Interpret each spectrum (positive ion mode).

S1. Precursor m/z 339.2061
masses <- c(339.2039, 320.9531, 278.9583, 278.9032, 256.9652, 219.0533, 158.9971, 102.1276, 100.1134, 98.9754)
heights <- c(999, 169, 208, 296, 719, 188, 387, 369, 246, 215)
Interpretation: By mass alone: 102.1276 C6H16N+, 100.1134 C6H14N+. No confident formula. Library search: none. It comes off at 17.5 min.

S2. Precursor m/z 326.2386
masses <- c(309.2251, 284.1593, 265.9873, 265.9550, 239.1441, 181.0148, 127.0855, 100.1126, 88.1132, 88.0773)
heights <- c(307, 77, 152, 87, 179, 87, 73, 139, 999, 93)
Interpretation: By mass alone: 100.1126 C6H14N+, 88.1132 C5H14N+. No confident formula. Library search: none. It comes off at 15.3 min.

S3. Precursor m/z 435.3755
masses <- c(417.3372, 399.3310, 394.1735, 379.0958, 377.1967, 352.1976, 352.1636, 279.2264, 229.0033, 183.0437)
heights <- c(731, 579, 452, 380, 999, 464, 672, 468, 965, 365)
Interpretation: No confident formula. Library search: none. It comes off at 2.2 min.

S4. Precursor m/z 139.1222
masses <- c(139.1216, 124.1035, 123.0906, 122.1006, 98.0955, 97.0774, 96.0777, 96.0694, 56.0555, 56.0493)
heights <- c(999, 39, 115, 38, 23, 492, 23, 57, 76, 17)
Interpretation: Formula candidates: C8H15N2+ (score 0.37, explains 47%). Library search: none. It comes off at 3.9 min.

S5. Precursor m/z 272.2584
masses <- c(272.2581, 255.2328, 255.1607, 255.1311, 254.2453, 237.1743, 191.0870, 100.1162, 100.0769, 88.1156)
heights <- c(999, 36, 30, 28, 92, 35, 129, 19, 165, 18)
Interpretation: Ion C16H34NO2+, likely [M+H]+ of C16H33NO2; structure open. It comes off at 1.0 min.

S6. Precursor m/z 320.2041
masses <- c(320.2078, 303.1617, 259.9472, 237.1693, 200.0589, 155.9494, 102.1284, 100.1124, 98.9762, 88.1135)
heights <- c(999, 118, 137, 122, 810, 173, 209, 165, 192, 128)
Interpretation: By mass alone: 102.1284 C6H16N+, 100.1124 C6H14N+. No confident formula. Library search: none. It comes off at 17.4 min.

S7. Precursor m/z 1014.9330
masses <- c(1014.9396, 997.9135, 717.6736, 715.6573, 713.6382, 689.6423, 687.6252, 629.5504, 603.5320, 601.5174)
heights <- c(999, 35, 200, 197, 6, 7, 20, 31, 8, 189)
label <- c("precursor", "C65H121O6+", "C47H89O4+", "C47H87O4+", NA, NA, "C45H83O4+", "C41H73O4+", "C39H71O4+", "C39H69O4+")
Interpretation: Ion formula probably C65H124NO6+. It comes off at 11.5 min.

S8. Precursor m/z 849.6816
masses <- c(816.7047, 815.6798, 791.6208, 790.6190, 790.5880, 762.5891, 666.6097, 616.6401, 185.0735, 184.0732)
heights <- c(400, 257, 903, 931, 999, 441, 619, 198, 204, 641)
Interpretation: Ion formula probably C48H95N2NaO6P+. It comes off at 8.2 min.

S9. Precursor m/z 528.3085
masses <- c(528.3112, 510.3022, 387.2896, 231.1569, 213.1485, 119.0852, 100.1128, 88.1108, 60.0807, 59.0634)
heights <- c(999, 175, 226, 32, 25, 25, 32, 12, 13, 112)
label <- c("precursor", "C27H45NO6P+", "C25H39O3+", NA, "C12H21O3+", "C9H11+", "C6H14N+", NA, "C3H10N+", NA)
Interpretation: Ion formula probably C27H47NO7P+. A better scan would help confirm this. It comes off at 1.5 min.

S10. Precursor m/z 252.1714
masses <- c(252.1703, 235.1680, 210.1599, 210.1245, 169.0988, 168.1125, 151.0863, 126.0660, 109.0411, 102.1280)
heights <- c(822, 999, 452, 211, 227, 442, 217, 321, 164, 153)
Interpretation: Losses from the precursor: C3H6 to 210.1245. By mass alone: 102.1280 C6H16N+. No confident formula. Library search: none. It comes off at 16.3 min.

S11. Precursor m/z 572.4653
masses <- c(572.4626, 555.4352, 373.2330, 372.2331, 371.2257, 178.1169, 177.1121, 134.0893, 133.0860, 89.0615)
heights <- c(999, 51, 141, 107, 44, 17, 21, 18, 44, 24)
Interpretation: Ion formula probably C29H64NO9+. The selected precursor is its M+2 isotope peak. It comes off at 1.9 min.

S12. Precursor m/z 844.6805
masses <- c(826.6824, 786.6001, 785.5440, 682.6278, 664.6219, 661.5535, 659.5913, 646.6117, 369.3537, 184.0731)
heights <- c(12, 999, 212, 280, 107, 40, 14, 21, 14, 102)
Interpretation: The ion is C48H94NO10+. It comes off at 7.5 min.

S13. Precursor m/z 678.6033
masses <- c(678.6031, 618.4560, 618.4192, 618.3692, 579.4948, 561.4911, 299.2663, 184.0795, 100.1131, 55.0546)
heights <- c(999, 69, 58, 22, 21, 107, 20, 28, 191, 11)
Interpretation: By mass alone: 100.1131 C6H14N+, 55.0546 C4H7+. No confident formula. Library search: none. It comes off at 4.0 min.

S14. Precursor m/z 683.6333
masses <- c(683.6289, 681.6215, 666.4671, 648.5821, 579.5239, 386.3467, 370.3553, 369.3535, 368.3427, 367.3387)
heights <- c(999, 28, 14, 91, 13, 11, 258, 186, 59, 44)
label <- c("precursor", NA, NA, NA, NA, NA, NA, "C27H45+", NA, "C27H43+")
Interpretation: Ion formula probably C44H84NaO3+. This ion alone may not settle the call. It comes off at 9.2 min.

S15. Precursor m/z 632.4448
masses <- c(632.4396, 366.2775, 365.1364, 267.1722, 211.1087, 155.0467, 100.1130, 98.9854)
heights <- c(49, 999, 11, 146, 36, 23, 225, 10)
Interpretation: By mass alone: 100.1130 C6H14N+. Formula candidates: C37H63NO5P+ (score 0.12, explains 96%). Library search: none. It comes off at 1.1 min.

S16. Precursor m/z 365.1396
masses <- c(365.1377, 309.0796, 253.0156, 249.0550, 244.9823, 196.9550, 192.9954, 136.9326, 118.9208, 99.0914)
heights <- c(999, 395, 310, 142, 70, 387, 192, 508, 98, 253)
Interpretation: Losses from the precursor: C4H8 to 309.0796. By mass alone: 99.0914 C5H11N2+. No confident formula. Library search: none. It comes off at 1.1 min.

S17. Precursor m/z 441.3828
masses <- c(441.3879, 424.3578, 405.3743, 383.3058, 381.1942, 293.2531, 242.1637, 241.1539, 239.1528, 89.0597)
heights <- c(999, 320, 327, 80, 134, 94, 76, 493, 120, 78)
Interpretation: Losses from the precursor: NH3 to 424.3578. By mass alone: 89.0597 C4H9O2+. Possible markers: 89.0597 (polyethylene glycol unit). No confident formula. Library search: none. It comes off at 2.1 min.

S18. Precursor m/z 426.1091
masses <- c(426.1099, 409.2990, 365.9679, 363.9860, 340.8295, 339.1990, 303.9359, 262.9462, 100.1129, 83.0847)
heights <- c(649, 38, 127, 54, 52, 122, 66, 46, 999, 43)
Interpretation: By mass alone: 100.1129 C6H14N+. Formula candidates: C22H21NO6P+ (score 0.11, explains 35%). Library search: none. It comes off at 18.0 min.

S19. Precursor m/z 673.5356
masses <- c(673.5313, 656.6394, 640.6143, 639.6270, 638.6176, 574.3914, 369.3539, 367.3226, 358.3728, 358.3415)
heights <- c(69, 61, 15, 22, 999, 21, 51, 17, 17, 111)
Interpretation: Reads as inorganic or metal-containing ion. It comes off at 9.2 min.

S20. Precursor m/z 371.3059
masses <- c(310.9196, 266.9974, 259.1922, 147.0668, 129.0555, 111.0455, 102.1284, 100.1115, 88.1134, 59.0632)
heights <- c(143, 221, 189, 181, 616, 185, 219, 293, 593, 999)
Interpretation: By mass alone: 129.0555 C6H9O3+, 102.1284 C6H16N+, 100.1115 C6H14N+. No confident formula. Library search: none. It comes off at 15.7 min.

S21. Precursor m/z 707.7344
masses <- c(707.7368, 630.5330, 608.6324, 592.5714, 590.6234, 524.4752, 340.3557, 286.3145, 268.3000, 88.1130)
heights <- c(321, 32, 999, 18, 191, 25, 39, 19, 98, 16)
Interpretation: Formula candidates: C46H95N2O2+ (score 0.17, explains 77%). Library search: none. It comes off at 8.8 min.

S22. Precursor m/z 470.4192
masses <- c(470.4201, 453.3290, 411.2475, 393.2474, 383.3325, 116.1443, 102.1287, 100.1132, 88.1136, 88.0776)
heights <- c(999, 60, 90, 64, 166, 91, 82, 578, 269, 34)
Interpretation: By mass alone: 116.1443 C7H18N+, 102.1287 C6H16N+, 100.1132 C6H14N+. No confident formula. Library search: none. It comes off at 13.0 min.

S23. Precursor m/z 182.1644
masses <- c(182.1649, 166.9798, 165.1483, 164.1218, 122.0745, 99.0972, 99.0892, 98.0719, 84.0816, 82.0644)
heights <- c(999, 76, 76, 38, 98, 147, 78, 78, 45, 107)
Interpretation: The ion is C10H20N3+. A better scan would help confirm this. It comes off at 3.7 min.

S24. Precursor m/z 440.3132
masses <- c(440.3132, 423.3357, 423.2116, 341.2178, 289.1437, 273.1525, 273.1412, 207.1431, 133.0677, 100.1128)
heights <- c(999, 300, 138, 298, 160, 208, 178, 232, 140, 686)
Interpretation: By mass alone: 100.1128 C6H14N+. No confident formula. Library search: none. It comes off at 1.2 min.

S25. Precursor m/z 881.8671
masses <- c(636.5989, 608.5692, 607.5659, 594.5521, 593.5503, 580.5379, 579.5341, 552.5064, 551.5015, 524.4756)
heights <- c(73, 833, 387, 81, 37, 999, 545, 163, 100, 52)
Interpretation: Ion formula probably C55H113N2O5+. This ion alone may not settle the call. It comes off at 11.0 min.

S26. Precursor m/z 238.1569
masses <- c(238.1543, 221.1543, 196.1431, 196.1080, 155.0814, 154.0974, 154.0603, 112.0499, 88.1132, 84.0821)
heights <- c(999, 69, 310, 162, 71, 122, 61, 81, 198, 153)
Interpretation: By mass alone: 88.1132 C5H14N+, 84.0821 C5H10N+. Possible markers: 84.0821 (lysine or pipecolate immonium). No confident formula. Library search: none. It comes off at 12.5 min.

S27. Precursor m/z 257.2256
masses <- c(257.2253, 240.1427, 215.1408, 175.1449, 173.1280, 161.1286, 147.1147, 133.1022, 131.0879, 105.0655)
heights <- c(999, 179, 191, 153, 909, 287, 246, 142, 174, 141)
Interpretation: Ion formula probably C19H29+. A better scan would help confirm this. Some main peaks are unassigned, so the spectrum may be mixed. It comes off at 10.5 min.

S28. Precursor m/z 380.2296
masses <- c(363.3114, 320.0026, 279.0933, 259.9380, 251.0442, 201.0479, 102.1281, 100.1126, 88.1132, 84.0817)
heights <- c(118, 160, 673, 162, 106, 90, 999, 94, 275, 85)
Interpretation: By mass alone: 102.1281 C6H16N+, 100.1126 C6H14N+, 88.1132 C5H14N+, 84.0817 C5H10N+. No confident formula. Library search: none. It comes off at 12.8 min.

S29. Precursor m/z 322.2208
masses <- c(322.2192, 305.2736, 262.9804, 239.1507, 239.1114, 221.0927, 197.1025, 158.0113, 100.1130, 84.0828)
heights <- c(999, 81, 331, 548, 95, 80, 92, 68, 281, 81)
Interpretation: By mass alone: 100.1130 C6H14N+. No confident formula. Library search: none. It comes off at 19.2 min.

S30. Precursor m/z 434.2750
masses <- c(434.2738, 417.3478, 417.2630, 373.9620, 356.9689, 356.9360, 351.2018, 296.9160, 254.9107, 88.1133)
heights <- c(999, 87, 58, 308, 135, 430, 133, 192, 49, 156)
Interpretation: By mass alone: 88.1133 C5H14N+. No confident formula. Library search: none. It comes off at 13.4 min.

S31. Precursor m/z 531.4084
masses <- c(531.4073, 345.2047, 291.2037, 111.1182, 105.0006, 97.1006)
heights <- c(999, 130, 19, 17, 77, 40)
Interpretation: The ion is C30H59O5S+. It comes off at 5.7 min.

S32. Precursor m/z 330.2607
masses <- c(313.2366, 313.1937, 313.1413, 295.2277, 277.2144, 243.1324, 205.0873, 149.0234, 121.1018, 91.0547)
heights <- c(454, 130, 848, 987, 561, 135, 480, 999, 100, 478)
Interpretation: By mass alone: 121.1018 C9H13+, 91.0547 C7H7+. Possible markers: 91.0547 (benzyl or tropylium). No confident formula. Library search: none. It comes off at 0.5 min.

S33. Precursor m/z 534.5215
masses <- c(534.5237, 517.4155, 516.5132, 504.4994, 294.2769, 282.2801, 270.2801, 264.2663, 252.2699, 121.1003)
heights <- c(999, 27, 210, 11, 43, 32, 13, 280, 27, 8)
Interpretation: Losses from the precursor: H2O to 516.5132. Formula candidates: C33H69NNaO2+ (score 0.09, explains 83%). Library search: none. It comes off at 8.5 min.

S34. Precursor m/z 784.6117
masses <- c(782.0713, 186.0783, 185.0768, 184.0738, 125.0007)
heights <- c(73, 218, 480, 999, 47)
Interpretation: Ion formula probably C45H85NO7P+. The selected precursor is its M+2 isotope peak. It comes off at 5.9 min.

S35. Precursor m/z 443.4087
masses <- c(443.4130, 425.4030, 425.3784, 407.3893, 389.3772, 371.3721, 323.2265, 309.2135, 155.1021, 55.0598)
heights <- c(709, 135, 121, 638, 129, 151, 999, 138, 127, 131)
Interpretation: Ion formula probably C27H55O4+. It comes off at 3.0 min.

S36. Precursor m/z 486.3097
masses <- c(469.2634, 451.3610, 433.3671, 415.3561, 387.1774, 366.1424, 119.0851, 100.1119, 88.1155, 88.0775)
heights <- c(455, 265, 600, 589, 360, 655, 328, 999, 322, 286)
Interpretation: By mass alone: 119.0851 C9H11+, 100.1119 C6H14N+. No confident formula. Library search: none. It comes off at 1.0 min.

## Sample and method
Organism or sample type: Homo sapiens
Material: plasma
Clinical group: healthy control
Treatment: peak exercise
Method: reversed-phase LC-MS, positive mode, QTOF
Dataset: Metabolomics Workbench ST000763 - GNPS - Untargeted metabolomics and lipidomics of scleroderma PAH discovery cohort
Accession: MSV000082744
